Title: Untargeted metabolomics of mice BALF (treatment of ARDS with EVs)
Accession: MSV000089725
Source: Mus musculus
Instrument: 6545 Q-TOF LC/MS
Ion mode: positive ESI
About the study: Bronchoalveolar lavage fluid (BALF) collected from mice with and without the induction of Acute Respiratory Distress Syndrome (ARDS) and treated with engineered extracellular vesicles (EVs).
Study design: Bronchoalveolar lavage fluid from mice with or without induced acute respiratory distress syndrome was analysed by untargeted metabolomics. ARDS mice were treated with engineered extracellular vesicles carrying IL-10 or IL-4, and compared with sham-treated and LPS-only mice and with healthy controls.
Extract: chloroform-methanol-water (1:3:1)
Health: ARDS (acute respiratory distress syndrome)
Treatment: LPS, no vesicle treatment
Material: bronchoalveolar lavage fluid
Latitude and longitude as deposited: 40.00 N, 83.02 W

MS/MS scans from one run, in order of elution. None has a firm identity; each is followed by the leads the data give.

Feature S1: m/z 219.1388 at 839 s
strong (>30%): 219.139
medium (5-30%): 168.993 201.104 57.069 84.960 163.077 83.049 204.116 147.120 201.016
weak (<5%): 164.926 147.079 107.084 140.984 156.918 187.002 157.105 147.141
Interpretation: The ion is C14H19O2+. This scan alone may not settle the call.

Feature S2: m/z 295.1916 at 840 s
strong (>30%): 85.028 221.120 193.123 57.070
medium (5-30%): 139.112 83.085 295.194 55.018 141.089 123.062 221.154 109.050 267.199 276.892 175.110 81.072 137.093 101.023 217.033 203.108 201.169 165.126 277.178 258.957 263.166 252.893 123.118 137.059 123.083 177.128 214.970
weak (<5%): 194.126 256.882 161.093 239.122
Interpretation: C17H27O4+; most likely C17H26O4 as [M+H]+. No structure assigned. Confidence 0.82.
Fragment ions: 295.194: C17H27O4+ (precursor) | 277.178: C17H25O3+ loss of H2O | 263.166: C16H23O3+ loss of CH4O | 221.154: C14H21O2+ loss of C3H6O2 | 193.123: C12H17O2+ loss of C5H10O2 | 177.128: C12H17O+ loss of C5H10O3 | 139.112: C9H15O+ loss of C8H12O3 | 137.059: C8H9O2+ loss of C9H18O2 | 123.118: C9H15+ loss of C8H12O4 | 109.050: C3H9O4+ loss of C14H18 | 101.023: C4H5O3+ loss of C13H22O | 85.028: C4H5O2+ | 83.085: C6H11+ | 57.070: C4H9+ | 55.018: C3H3O+

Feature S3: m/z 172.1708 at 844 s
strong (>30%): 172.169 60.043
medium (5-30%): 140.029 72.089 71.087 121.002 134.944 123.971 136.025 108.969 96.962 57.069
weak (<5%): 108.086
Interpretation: C10H22NO+; most likely C10H21NO as [M+H]+. No structure assigned.

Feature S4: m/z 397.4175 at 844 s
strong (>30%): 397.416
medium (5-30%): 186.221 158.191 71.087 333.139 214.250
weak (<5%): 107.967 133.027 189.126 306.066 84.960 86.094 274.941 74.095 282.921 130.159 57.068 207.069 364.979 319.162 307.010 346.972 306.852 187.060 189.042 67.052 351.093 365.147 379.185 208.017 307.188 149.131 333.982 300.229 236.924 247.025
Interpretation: Formula candidates: C25H53N2O+ (score 0.08, explains 32%).

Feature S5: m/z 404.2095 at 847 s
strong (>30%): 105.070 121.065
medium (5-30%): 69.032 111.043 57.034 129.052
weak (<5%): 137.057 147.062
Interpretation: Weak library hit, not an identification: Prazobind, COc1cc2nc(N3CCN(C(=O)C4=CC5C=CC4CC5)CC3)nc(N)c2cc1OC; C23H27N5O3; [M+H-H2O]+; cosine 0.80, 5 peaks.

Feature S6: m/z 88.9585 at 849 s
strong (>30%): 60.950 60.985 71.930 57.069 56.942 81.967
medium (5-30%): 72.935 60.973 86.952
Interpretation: Reads as inorganic or metal-containing ion. Confidence 0.80.

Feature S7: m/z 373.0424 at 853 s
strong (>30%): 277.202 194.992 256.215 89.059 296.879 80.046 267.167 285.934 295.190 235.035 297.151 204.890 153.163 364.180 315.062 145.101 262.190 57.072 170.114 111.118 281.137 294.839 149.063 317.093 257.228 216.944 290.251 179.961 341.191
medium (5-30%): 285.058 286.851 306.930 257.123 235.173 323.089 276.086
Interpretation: Unknown.

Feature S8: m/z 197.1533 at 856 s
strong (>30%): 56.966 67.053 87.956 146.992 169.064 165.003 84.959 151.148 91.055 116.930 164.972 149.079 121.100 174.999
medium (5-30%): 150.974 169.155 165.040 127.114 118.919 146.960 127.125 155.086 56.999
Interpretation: Mass differences fit CH2O2 to 151.148.
